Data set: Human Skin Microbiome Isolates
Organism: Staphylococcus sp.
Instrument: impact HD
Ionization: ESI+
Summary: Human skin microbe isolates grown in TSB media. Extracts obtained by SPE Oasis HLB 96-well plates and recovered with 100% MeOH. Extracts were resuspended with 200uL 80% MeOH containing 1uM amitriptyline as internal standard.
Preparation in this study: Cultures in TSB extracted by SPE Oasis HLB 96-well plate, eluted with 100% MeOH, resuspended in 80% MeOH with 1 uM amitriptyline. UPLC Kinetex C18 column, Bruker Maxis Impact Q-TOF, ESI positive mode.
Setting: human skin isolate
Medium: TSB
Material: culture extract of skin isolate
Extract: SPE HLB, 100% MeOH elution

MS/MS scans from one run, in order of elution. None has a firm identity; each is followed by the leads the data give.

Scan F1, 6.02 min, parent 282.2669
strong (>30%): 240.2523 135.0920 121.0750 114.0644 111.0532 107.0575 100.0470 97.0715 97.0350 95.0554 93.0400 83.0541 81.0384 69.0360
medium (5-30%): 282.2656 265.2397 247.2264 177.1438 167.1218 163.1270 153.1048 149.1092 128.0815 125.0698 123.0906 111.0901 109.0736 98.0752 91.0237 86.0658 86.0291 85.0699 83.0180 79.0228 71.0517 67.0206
Neutral losses: NH3 to 265.2397.

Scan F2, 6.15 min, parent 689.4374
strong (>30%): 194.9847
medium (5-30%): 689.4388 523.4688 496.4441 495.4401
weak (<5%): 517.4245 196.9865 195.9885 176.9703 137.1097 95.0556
Tentative composition C34H67NaO10P+.
Annotated peaks: 689.4388 C34H67NaO10P+ (precursor); 523.4688 C31H64NaO4+

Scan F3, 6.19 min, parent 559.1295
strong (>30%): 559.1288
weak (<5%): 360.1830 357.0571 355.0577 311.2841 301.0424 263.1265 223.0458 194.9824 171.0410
Tentative composition C26H25ClN6NaO3S+. This scan alone may not settle the call.
Possible structures for C26H25ClN6O3S [M+Na]+ (probability): 8% N#CCCN(C1CCCC1)S(=O)(=O)c1ccc(Nc2ncc3c(n2)-c2ccc(Cl)cc2NC(=O)C3)cc1; 3% [C-]#[N+]CCN(C1CCCC1)S(=O)(=O)c1ccc(Nc2ncc3c(n2)-c2ccc(Cl)cc2NC(=O)C3)cc1; 89% not listed

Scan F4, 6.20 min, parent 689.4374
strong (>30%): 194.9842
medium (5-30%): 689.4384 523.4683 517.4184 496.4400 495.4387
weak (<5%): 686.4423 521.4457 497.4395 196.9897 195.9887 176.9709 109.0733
Tentative composition C34H67NaO10P+.
Annotated peaks: 689.4384 C34H67NaO10P+ (precursor); 523.4683 C31H64NaO4+; 495.4387 C29H60NaO4+

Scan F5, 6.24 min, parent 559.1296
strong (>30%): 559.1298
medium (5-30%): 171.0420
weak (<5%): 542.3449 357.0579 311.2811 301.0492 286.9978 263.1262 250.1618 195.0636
Tentative composition C26H25ClN6NaO3S+. This scan alone may not settle the call.
Possible structures for C26H25ClN6O3S [M+Na]+ (probability): 8% N#CCCN(C1CCCC1)S(=O)(=O)c1ccc(Nc2ncc3c(n2)-c2ccc(Cl)cc2NC(=O)C3)cc1; 3% [C-]#[N+]CCN(C1CCCC1)S(=O)(=O)c1ccc(Nc2ncc3c(n2)-c2ccc(Cl)cc2NC(=O)C3)cc1; 89% not listed

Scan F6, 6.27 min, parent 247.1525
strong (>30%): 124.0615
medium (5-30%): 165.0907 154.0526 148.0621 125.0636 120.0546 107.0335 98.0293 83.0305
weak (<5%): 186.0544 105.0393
Fragments with one fitting formula: 107.0335 C3H7O4+.

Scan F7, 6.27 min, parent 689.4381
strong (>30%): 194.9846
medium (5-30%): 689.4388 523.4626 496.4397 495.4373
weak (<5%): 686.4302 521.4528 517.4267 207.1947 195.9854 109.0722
Tentative composition C34H67NaO10P+.
Annotated peaks: 689.4388 C34H67NaO10P+ (precursor); 521.4528 C31H62NaO4+; 517.4267 C33H57O4+; 495.4373 C29H60NaO4+

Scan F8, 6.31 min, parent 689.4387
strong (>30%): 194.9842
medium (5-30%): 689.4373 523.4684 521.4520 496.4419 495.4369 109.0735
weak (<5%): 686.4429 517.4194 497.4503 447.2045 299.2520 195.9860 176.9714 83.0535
Tentative composition C34H67NaO10P+.
Annotated peaks: 689.4373 C34H67NaO10P+ (precursor); 523.4684 C31H64NaO4+; 495.4369 C29H60NaO4+

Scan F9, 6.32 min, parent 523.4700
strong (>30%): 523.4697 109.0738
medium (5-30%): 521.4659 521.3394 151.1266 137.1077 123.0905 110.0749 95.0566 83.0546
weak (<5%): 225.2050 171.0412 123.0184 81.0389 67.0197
Fragments with one fitting formula: 137.1077 C8H13N2+, 123.0184 C5H3N2O2+.

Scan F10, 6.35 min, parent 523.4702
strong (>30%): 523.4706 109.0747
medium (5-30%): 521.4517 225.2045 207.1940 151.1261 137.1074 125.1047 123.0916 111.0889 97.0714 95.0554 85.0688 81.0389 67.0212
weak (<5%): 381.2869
Fragments with one fitting formula: 137.1074 C8H13N2+, 123.0916 C7H11N2+.

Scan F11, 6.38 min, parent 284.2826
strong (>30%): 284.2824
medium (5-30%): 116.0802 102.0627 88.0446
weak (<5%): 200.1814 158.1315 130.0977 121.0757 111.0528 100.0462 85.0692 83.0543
No annotation.

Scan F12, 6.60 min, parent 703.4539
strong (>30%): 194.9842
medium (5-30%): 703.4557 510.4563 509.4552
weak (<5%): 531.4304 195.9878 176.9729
Tentative composition C35H69NaO10P+.

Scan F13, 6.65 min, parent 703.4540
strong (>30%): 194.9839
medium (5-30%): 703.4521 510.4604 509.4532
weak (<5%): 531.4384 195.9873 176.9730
Tentative composition C35H69NaO10P+.
Annotated peaks: 703.4521 C35H69NaO10P+ (precursor); 509.4532 C30H62NaO4+

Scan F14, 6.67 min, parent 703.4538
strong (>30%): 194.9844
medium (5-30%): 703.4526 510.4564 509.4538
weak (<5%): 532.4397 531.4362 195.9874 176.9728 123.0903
Tentative composition C35H69NaO10P+.
Annotated peaks: 703.4526 C35H69NaO10P+ (precursor); 509.4538 C30H62NaO4+

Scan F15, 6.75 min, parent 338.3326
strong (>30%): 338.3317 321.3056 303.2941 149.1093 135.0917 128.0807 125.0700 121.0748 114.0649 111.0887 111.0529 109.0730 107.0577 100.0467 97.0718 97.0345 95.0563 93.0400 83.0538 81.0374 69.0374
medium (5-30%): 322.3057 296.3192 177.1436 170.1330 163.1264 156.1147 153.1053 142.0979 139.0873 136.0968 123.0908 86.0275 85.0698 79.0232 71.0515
Neutral losses: NH3 to 321.3056, H2O + NH3 to 303.2941. Fragments with one fitting formula: 135.0917 C8H11N2+.
